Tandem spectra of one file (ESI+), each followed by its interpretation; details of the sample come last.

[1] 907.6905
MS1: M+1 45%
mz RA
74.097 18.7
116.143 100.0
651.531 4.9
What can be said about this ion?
Fragments with one fitting formula: 116.143 C7H18N+, 74.097 C4H12N+. tR 552 s. Collision energy 40.

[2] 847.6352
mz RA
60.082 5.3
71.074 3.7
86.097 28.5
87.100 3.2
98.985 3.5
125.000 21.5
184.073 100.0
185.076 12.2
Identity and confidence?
Ion formula probably C49H88N2O7P+. Another ion of the same compound would help confirm this. Confidence 0.60. tR 555 s. Collision energy 40.
Annotated peaks: 60.082: C3H10N+; 86.097: C5H12N+; 125.000: C2H6O4P+

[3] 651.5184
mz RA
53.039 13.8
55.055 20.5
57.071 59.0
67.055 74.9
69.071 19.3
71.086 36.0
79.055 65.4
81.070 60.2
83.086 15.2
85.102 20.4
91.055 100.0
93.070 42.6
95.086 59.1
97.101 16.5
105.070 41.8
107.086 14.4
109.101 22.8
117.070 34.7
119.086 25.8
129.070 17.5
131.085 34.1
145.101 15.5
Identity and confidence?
Ranked ion formulas (unconfirmed): C39H71O7+ 0.65. Top candidate: [M+H]+ of C39H70O7. Under C39H71O7+: peaks explained: 145.101 C11H13+, 131.085 C10H11+, 129.070 C10H9+, 119.086 C9H11+, 117.070 C9H9+, 109.101 C8H13+, 107.086 C8H11+, 105.070 C8H9+, 97.101 C7H13+, 95.086 C7H11+, 93.070 C7H9+, 91.055 C7H7+, 85.102 C6H13+, 83.086 C6H11+, 81.070 C6H9+, 79.055 C6H7+, 71.086 C5H11+, 69.071 C5H9+, 67.055 C5H7+, 57.071 C4H9+, 55.055 C4H7+, 53.039 C4H5+. The spectrum may be mixed. tR 555 s. Collision energy 40.

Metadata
Sample origin: Mus musculus
Mass spectrometer: Thermo Q Exactive Plus Orbitrap
This injection: time: 2 weeks post-surgery; genotype: Fgf21 floxed control (wild type); material: heart; treatment: transverse aortic constriction; method: positive ion mode, reversed phase C18
Project: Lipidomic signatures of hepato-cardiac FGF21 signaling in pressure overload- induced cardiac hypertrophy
